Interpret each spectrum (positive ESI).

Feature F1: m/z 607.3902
607.398	2	C38H56O4P+ (precursor)
551.330	20	C34H48O4P+
495.267	100	C30H40O4P+
439.204	28	C26H32O4P+
383.142	3
Result: Likely formula C38H55O4P ([M+H]+, ion C38H56O4P+). Class: Organic phosphoric acids and derivatives. (p = 0.88). RT = 21.2 min.
Candidates for C38H55O4P [M+H]+, with the chance of each: 16% CC(C)(C)c1ccc(OP(=O)(Oc2ccc(C(C)(C)C)cc2C(C)(C)C)Oc2ccc(C(C)(C)C)cc2C(C)(C)C)cc1 (in silico); 4% (2-tert-butylphenyl) bis(2,4-ditert-butylphenyl) phosphate, CC(C)(C)c1ccc(OP(=O)(Oc2ccccc2C(C)(C)C)Oc2ccc(C(C)(C)C)cc2C(C)(C)C)c(C(C)(C)C)c1; 80% not listed

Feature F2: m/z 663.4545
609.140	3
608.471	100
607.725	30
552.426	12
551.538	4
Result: The ion is C42H64O4P+. A better scan would help confirm this. Some main peaks are unassigned, so the spectrum may be mixed. RT = 21.3 min

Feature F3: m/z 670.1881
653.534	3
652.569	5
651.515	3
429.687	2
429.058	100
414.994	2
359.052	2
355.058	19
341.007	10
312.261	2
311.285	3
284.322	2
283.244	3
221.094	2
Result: Likely siloxane background ion. A better scan would help confirm this. (p = 0.93). RT = 21.3 min

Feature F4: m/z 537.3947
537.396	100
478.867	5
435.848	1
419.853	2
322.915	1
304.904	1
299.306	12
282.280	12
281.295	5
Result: Best ion formula, uncertain: C35H53O4+. A better scan would help confirm this. RT = 21.4 min

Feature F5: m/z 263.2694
245.227	2
245.153	3
245.118	2
217.159	1
217.123	1
203.107	1
146.154	2
137.096	1
132.138	100	C7H18NO+
123.081	1
121.101	1
109.101	1
104.992	9
Result: Best ion formula, uncertain: C14H35N2O2+. (p = 0.74). RT = 21.6 min

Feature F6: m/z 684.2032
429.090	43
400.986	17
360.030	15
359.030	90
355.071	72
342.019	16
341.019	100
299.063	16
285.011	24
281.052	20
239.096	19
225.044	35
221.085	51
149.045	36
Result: Low-mass fragments fit 149.045 C6H5N4O+. RT = 21.6 min

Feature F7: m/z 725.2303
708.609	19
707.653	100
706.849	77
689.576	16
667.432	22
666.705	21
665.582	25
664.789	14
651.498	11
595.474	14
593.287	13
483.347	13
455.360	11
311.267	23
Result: Best ion formula, uncertain: C33H41O18+. A better scan would help confirm this. RT = 21.7 min

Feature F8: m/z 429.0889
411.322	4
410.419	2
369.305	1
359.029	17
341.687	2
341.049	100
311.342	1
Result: Likely siloxane background ion. A better scan would help confirm this. (p = 0.93). RT = 21.8 min

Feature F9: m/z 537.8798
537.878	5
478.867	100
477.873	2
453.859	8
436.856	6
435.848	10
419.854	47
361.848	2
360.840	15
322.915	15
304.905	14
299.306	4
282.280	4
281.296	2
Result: Likely inorganic or metal-containing ion. (p = 0.80). RT = 21.8 min

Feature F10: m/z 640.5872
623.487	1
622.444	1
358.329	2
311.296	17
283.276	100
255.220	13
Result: The ion is C39H78NO5+. A better scan would help confirm this. Some main peaks are unassigned, so the spectrum may be mixed. RT = 22.0 min

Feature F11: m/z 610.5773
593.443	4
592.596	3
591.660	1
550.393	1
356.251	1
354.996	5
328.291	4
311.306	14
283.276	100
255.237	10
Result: Best ion formula, uncertain: C38H76NO4+. A better scan would help confirm this. Some main peaks are unassigned, so the spectrum may be mixed. RT = 22.0 min

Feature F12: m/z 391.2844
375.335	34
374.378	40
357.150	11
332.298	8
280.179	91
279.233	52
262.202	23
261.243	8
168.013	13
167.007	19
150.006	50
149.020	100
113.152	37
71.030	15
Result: Best ion formula, uncertain: C24H39O4+. Some main peaks are unassigned, so the spectrum may be mixed. RT = 22.1 min

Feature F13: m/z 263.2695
245.178	11
227.244	1
221.186	1
217.199	1
205.162	1
203.081	1
146.156	2
132.102	100	C6H14NO2+
Result: Best ion formula, uncertain: C14H35N2O2+. A better scan would help confirm this. (p = 0.73). RT = 22.1 min

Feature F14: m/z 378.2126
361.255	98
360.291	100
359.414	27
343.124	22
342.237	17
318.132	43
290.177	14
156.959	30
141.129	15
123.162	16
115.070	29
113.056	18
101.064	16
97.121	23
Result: Best ion formula, uncertain: C17H32NO8+. A better scan would help confirm this. RT = 22.2 min

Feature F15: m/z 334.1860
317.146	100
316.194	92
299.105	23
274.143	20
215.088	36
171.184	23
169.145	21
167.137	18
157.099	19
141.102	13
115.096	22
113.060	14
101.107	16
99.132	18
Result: Best ion formula, uncertain: C15H28NO7+. A better scan would help confirm this. RT = 22.2 min

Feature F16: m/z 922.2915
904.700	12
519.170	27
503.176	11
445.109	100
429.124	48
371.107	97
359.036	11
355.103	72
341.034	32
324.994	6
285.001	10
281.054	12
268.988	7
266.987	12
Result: Likely siloxane background ion. A better scan would help confirm this. (p = 0.93). RT = 22.3 min

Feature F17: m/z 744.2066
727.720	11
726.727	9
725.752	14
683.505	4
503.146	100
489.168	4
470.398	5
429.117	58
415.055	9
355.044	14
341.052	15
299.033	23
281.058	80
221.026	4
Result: Likely siloxane background ion. A better scan would help confirm this. (p = 0.93). RT = 22.4 min

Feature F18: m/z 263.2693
245.227	2
245.190	1
245.154	3
245.118	2
217.160	1
217.122	1
203.106	1
175.112	1
146.154	2
137.097	1
132.139	100	C7H18NO+
121.102	1
109.101	1
104.992	9
Result: Best ion formula, uncertain: C14H35N2O2+. (p = 0.74). RT = 22.5 min

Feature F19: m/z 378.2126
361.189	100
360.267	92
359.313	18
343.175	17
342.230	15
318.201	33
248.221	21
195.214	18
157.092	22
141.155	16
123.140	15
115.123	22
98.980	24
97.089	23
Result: Best ion formula, uncertain: C17H32NO8+. A better scan would help confirm this. RT = 22.5 min

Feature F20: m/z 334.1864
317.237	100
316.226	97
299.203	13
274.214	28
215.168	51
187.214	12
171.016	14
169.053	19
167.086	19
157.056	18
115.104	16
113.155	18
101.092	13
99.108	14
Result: Not annotated. RT = 22.5 min

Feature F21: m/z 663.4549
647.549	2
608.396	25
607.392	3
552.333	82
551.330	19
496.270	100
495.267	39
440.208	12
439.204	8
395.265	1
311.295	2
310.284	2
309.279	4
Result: Likely Tris(2,4-di-tert-butylphenyl)phosphate, CC(C)(C)c1ccc(OP(=O)(Oc2ccc(C(C)(C)C)cc2C(C)(C)C)Oc2ccc(C(C)(C)C)cc2C(C)(C)C)c(C(C)(C)C)c1 (C42H63O4P, [M+H]+). RT = 22.6 min

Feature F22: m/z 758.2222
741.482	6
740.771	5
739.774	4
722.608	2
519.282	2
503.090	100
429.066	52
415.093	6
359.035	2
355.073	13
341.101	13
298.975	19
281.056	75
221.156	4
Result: Likely siloxane background ion. A better scan would help confirm this. (p = 0.93). RT = 22.9 min

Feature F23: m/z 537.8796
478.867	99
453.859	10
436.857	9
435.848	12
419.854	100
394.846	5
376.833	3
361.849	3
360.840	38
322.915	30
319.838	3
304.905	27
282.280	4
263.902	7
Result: Likely inorganic or metal-containing ion. (p = 0.80). RT = 22.9 min

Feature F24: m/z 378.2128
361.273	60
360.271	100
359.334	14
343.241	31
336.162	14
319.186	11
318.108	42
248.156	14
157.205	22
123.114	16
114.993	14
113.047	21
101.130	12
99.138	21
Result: Best ion formula, uncertain: C17H32NO8+. A better scan would help confirm this. RT = 23.2 min

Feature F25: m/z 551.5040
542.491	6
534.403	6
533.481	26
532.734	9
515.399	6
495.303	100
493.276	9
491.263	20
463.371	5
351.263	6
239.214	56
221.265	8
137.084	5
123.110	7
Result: The ion is C35H67O4+. A better scan would help confirm this. RT = 23.3 min

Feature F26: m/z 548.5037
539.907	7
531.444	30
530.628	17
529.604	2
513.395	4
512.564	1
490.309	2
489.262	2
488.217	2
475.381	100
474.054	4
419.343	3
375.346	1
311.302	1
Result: The ion is C35H66NO3+. A better scan would help confirm this. Some main peaks are unassigned, so the spectrum may be mixed. RT = 23.4 min

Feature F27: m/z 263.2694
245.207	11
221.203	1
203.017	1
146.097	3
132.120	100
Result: Best ion formula, uncertain: C14H35N2O2+. A better scan would help confirm this. Some main peaks are unassigned, so the spectrum may be mixed. RT = 23.5 min

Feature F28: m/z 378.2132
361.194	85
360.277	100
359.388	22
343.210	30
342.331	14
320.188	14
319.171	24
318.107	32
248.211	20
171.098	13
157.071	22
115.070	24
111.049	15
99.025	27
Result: Best ion formula, uncertain: C17H32NO8+. A better scan would help confirm this. RT = 23.5 min

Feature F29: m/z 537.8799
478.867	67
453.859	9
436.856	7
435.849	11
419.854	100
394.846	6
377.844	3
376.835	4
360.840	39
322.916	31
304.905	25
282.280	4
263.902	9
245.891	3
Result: Likely inorganic or metal-containing ion. (p = 0.80). RT = 23.6 min

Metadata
Instrument: LTQ Velos ETD
Sample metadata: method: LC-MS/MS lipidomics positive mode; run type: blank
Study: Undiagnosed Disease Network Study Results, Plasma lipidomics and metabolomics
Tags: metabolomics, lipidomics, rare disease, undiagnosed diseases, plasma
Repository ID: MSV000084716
